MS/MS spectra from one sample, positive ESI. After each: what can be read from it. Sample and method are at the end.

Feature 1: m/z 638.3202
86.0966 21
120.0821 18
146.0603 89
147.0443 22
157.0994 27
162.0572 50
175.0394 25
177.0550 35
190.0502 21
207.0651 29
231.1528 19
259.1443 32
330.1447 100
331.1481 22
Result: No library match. No formula scored well. By mass alone: 86.0966 C5H12N+. RT = 3.0 min

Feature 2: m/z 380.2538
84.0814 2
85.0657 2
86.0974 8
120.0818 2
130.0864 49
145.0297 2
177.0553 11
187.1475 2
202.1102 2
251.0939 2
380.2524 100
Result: Likely formula C18H35N3O4 ([M+Na]+, ion C18H35N3NaO4+). Another ion of the same compound would help confirm this. Confidence 0.72. RT = 3.0 min.
Fragment ions: 86.0974 C5H12N+; 120.0818 C8H10N+; 130.0864 C6H12NO2+; 177.0553 C10H9O3+; 187.1475 C14H19+; 380.2524 precursor

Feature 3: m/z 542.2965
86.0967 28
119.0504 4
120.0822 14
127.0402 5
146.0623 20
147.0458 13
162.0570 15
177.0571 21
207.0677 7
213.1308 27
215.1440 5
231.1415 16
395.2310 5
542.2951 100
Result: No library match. No formula scored well. By mass alone: 86.0967 C5H12N+. RT = 3.0 min

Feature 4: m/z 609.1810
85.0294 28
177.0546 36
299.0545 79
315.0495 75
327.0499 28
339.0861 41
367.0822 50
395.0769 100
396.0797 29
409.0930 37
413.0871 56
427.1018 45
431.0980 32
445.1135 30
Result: Ion formula C28H33O15+; adduct and structure open. Likely class: Flavonoids. Confidence 0.99. RT = 3.0 min.
Fragment ions: 85.0294 C4H5O2+; 177.0546 C10H9O3+; 299.0545 C16H11O6+; 315.0495 C16H11O7+; 327.0499 C17H11O7+; 339.0861 C19H15O6+; 367.0822 C20H15O7+; 413.0871 C21H17O9+; 427.1018 C22H19O9+; 431.0980 C21H19O10+; 445.1135 C22H21O10+

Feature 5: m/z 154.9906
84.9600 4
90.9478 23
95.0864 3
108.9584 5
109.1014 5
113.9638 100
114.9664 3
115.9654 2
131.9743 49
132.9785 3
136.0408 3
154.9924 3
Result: Reads as inorganic or metal-containing ion. Confidence 0.80. RT = 3.0 min

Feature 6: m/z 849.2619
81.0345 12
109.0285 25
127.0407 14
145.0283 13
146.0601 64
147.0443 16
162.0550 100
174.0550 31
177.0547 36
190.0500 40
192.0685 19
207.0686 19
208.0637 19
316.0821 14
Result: Tentative composition C41H46NaO18+. Another ion of the same compound would help confirm this. Much of the strong signal is not assigned to this ion. RT = 3.0 min

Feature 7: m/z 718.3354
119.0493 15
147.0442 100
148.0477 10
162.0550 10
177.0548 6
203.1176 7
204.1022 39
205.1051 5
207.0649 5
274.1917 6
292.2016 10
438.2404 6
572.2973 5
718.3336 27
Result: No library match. Candidate ion formulas, none certain: C40H52N3O5S2+ 0.83. If C40H52N3O5S2+: assigned ions: 292.2016 C16H26N3O2+, 274.1917 C16H24N3O+, 207.0649 C11H11O4+, 204.1022 C12H14NO2+, 203.1176 C12H15N2O+, 177.0548 C10H9O3+, 162.0550 C9H8NO2+, 147.0442 C9H7O2+, 119.0493 C8H7O+. RT = 3.0 min

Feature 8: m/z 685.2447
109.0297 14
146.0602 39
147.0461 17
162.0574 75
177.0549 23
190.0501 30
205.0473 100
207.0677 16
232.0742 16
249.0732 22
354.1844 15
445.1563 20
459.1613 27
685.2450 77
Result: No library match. No formula scored well. RT = 3.0 min

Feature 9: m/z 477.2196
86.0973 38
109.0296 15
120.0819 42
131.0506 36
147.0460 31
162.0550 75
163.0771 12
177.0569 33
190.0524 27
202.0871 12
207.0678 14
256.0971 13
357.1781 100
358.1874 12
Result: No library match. No formula scored well. By mass alone: 120.0819 C8H10N+, 109.0296 C6H5O2+, 86.0973 C5H12N+. RT = 3.0 min

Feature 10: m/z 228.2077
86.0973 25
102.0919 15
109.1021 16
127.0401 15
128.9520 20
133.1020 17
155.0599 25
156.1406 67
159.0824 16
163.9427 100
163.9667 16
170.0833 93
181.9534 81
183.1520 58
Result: Tentative composition C12H26N3O+. A better scan would help confirm this. RT = 3.0 min

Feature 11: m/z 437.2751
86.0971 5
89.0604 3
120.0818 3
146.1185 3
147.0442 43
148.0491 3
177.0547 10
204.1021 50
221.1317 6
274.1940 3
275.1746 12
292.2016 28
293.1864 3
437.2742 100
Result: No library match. No formula scored well. By mass alone: 146.1185 C7H16NO2+, 120.0818 C8H10N+, 89.0604 C4H9O2+, 86.0971 C5H12N+. RT = 3.0 min

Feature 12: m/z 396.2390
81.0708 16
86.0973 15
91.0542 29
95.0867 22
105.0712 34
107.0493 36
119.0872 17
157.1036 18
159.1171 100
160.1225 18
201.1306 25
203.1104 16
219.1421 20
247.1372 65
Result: Tentative composition C21H34NO6+. Another ion of the same compound would help confirm this. Confidence 0.80. RT = 3.0 min.
Fragment ions: 81.0708 C6H9+; 86.0973 C5H12N+; 91.0542 C7H7+; 95.0867 C7H11+; 107.0493 C7H7O+; 159.1171 C12H15+; 247.1372 C18H17N+•

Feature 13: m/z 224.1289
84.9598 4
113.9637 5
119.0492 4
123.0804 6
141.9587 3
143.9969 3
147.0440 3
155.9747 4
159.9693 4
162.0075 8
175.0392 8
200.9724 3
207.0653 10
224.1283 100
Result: Tentative composition C12H18NO3+. This spectrum alone may not be enough to confirm it. RT = 3.0 min

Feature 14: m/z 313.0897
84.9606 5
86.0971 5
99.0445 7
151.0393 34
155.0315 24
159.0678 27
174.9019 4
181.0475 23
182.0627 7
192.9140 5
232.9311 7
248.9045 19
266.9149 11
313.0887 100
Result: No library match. No formula scored well. Mass differences fit C5H8O4 to 181.0475. By mass alone: 99.0445 C5H7O2+, 86.0971 C5H12N+. RT = 3.0 min

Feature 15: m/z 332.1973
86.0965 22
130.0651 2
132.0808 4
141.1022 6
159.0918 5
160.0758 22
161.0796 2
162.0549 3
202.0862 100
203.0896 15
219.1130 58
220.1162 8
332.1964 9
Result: Tentatively COC(=O)C(Cc1c[nH]c2ccccc12)NC(=O)C(N)CC(C)C or a related isomer (C18H25N3O3, [M+H]+). Likely class: Carboxylic acids and derivatives. Confidence 0.61. RT = 3.0 min.
Chance of each structure for C18H25N3O3 [M+H]+: COC(=O)C(Cc1c[nH]c2ccccc12)NC(=O)C(N)CC(C)C: 61%; CCC(C)C(N)C(=O)NC(Cc1c[nH]c2ccccc12)C(=O)OC: 18%; none of these: 21%
Fragment ions: 86.0965 C5H12N+; 132.0808 C9H10N+; 141.1022 C7H13N2O+; 159.0918 C10H11N2+; 160.0758 C10H10NO+; 202.0862 C12H12NO2+; 219.1130 C12H15N2O2+; 332.1964 precursor

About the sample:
Organism or sample type: Zea mays with Bacillus subtilis
Mass spectrometer: Q-Exactive
Study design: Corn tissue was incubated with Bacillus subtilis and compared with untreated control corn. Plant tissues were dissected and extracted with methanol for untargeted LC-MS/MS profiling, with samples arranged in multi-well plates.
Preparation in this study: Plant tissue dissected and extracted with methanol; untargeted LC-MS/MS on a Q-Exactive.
Material: corn plant tissue
Treatment: Bacillus subtilis inoculation
Extract: methanol
Title: Corn-Bacillus Interaction V
